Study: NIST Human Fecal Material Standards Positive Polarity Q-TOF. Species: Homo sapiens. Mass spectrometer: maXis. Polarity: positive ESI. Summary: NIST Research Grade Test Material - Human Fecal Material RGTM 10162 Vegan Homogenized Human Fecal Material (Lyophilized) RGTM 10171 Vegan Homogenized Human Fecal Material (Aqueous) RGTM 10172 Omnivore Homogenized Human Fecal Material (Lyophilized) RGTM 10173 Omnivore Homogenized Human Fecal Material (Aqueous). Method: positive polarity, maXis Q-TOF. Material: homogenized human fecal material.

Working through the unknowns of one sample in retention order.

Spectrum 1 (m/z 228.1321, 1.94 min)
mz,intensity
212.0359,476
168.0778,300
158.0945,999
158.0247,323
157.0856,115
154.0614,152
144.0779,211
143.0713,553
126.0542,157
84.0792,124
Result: Small ions: 126.0542 C6H8NO2+, 84.0792 C5H10N+.

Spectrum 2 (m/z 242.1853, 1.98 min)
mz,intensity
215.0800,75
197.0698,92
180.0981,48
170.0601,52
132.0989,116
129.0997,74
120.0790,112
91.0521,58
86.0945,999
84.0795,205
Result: Small ions: 86.0945 C5H12N+, 84.0795 C5H10N+. Commonly read as 86.0945 (leucine or isoleucine immonium), 84.0795 (lysine or pipecolate immonium), though other structures fit. Ranked ion formulas (unconfirmed): C12H24N3O2+ 0.34.

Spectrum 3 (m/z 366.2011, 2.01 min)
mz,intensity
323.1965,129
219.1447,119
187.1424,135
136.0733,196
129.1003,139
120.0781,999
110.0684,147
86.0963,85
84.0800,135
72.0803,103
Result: Best ion formula, uncertain: C18H28N3O5+.
Possible structures for C18H27N3O5 [M+H]+ (probability): Phe-Thr-Val, CC(C)C(NC(=O)C(NC(=O)C(N)Cc1ccccc1)C(C)O)C(=O)O (7%); Val-Phe-Thr, CC(C)C(N)C(=O)NC(Cc1ccccc1)C(=O)NC(C(=O)O)C(C)O (6%); Phe-Val-Thr, CC(C)C(NC(=O)C(N)Cc1ccccc1)C(=O)NC(C(=O)O)C(C)O (6%); not listed (81%)
Annotated peaks: 72.0803 C4H10N+; 84.0800 C5H10N+; 86.0963 C5H12N+; 129.1003 C6H13N2O+; 136.0733 C8H10NO+; 187.1424 C9H19N2O2+

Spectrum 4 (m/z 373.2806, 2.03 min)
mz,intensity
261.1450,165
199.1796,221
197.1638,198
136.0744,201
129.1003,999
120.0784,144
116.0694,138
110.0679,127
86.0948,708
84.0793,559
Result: Likely formula C18H36N4O4 ([M+H]+, ion C18H37N4O4+).
Possible structures for C18H36N4O4 [M+H]+ (probability): Ile-Lys-Ile, CCC(C)C(N)C(=O)NC(CCCCN)C(=O)NC(C(=O)O)C(C)CC (6%); Lys-Ile-Ile, CCC(C)C(NC(=O)C(NC(=O)C(N)CCCCN)C(C)CC)C(=O)O (4%); not listed (90%)
Annotated peaks: 84.0793 C5H10N+; 86.0948 C5H12N+; 116.0694 C5H10NO2+; 129.1003 C6H13N2O+; 136.0744 C8H10NO+; 197.1638 C11H21N2O+; 199.1796 C11H23N2O+

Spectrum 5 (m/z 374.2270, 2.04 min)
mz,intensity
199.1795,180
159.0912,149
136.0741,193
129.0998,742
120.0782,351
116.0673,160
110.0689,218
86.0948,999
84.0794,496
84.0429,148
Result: Small ions: 86.0948 C5H12N+, 84.0794 C5H10N+. Commonly read as 86.0948 (leucine or isoleucine immonium), 84.0794 (lysine or pipecolate immonium), though other structures fit. Ranked ion formulas (unconfirmed): C17H32N3O6+ 0.19.

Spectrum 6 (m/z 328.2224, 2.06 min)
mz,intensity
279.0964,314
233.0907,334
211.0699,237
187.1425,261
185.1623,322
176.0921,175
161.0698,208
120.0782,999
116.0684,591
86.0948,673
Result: Likely formula C16H29N3O4 ([M+H]+, ion C16H30N3O4+). A better scan would help confirm this.
Possible structures for C16H29N3O4 [M+H]+ (probability): Ile-Val-Pro, CCC(C)C(N)C(=O)NC(C(=O)N1CCCC1C(=O)O)C(C)C (7%); Leu-Val-Pro, CC(C)CC(N)C(=O)NC(C(=O)N1CCCC1C(=O)O)C(C)C (5%); Val-Ile-Pro, CCC(C)C(NC(=O)C(N)C(C)C)C(=O)N1CCCC1C(=O)O (3%); not listed (85%)
Annotated peaks: 86.0948 C5H12N+; 116.0684 C5H10NO2+; 161.0698 C9H9N2O+; 176.0921 C10H12N2O+•; 185.1623 C10H21N2O+; 187.1425 C9H19N2O2+

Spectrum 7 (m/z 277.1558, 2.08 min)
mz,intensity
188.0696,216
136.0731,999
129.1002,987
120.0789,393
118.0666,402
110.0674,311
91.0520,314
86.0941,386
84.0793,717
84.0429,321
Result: Tentatively Cyclo(Tyr-Leu), CC(C)CC1NC(=O)C(Cc2ccc(O)cc2)NC1=O or a related isomer (C15H20N2O3, [M+H]+). This spectrum alone may not be enough to confirm it.
Possible structures for C15H20N2O3 [M+H]+ (probability): Cyclo(Tyr-Leu), CC(C)CC1NC(=O)C(Cc2ccc(O)cc2)NC1=O (31%); CCC(C)C1NC(=O)C(Cc2ccc(O)cc2)NC1=O (5%); not listed (64%)
Annotated peaks: 84.0429 C4H6NO+; 84.0793 C5H10N+; 91.0520 C7H7+; 129.1002 C6H13N2O+; 136.0731 C8H10NO+; 188.0696 C11H10NO2+ loss of C4H11NO

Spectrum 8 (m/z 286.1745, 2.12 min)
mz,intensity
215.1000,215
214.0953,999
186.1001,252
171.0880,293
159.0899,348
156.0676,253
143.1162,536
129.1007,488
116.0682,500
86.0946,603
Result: Likely formula C13H23N3O4 ([M+H]+, ion C13H24N3O4+). Class: Carboxylic acids and derivatives.
Possible structures for C13H23N3O4 [M+H]+ (probability): CC(C)CC(N)C(=O)NCC(=O)N1CCCC1C(=O)O (15%); Gly-Leu-Pro, CC(C)CC(NC(=O)CN)C(=O)N1CCCC1C(=O)O (11%); Gly-Ile-Pro, CCC(C)C(NC(=O)CN)C(=O)N1CCCC1C(=O)O (7%); Ala-Val-Pro, CC(N)C(=O)NC(C(=O)N1CCCC1C(=O)O)C(C)C (5%); Val-Ala-Pro, CC(NC(=O)C(N)C(C)C)C(=O)N1CCCC1C(=O)O (4%); not listed (58%)
Annotated peaks: 86.0946 C5H12N+; 116.0682 C5H10NO2+; 129.1007 C6H13N2O+; 143.1162 C7H15N2O+; 156.0676 C10H8N2+•; 159.0899 C10H11N2+; 186.1001 C11H12N3+

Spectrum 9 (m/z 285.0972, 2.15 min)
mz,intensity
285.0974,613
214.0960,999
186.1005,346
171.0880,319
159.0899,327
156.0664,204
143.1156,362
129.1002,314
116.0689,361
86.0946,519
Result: Best ion formula, uncertain: C14H13N4O3+.

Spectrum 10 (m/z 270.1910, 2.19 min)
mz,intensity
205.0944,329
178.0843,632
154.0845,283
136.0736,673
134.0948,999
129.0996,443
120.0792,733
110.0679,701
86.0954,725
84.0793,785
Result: Small ions: 134.0948 C9H12N+, 86.0954 C5H12N+, 84.0793 C5H10N+. Commonly read as 86.0954 (leucine or isoleucine immonium), 84.0793 (lysine or pipecolate immonium), though other structures fit.

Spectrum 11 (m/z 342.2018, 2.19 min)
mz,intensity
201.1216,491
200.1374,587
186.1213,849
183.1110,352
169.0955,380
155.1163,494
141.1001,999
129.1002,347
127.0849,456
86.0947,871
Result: Best ion formula, uncertain: C16H28N3O5+. Another ion of the same compound would help confirm this.
Annotated peaks: 86.0947 C5H12N+; 127.0849 C6H11N2O+; 129.1002 C6H13N2O+; 141.1001 C7H13N2O+; 155.1163 C8H15N2O+; 169.0955 C8H13N2O2+; 183.1110 C9H15N2O2+; 186.1213 C8H16N3O2+; 200.1374 C9H18N3O2+; 201.1216 C9H17N2O3+

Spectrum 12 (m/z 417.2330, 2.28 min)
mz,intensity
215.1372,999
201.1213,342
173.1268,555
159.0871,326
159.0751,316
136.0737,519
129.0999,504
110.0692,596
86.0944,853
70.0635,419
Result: Small ions: 86.0944 C5H12N+, 70.0635 C4H8N+. Commonly read as 86.0944 (leucine or isoleucine immonium), 70.0635 (proline immonium), though other structures fit.

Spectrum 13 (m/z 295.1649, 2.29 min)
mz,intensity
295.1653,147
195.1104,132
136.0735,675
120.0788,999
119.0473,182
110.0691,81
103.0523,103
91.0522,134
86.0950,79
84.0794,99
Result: [M+H]+ of C15H22N2O4; probably H-Tyr-Leu-OH, CC(C)CC(NC(=O)C(N)Cc1ccc(O)cc1)C(=O)O or a near isomer. Class: Carboxylic acids and derivatives.
Annotated peaks: 84.0794 C5H10N+; 86.0950 C5H12N+; 91.0522 C7H7+; 103.0523 C8H7+; 119.0473 C8H7O+; 136.0735 C8H10NO+; 195.1104 C10H15N2O2+; 295.1653 C15H23N2O4+ precursor

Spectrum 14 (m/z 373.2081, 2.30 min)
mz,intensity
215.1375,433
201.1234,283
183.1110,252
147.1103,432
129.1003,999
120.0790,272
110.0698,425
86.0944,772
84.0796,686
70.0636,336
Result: Small ions: 147.1103 C6H15N2O2+, 86.0944 C5H12N+, 84.0796 C5H10N+, 70.0636 C4H8N+. Commonly read as 86.0944 (leucine or isoleucine immonium), 84.0796 (lysine or pipecolate immonium), 70.0636 (proline immonium), though other structures fit.

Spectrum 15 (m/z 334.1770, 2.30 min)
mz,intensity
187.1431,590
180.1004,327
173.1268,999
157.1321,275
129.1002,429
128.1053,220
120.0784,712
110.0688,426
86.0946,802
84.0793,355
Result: Likely formula C14H27N3O4S ([M+H]+, ion C14H28N3O4S+). A better scan would help confirm this.
Annotated peaks: 84.0793 C5H10N+; 86.0946 C5H12N+; 110.0688 C5H8N3+; 128.1053 C7H14NO+; 129.1002 C6H13N2O+; 157.1321 C8H17N2O+; 173.1268 C8H17N2O2+; 180.1004 C10H14NO2+; 187.1431 C9H19N2O2+
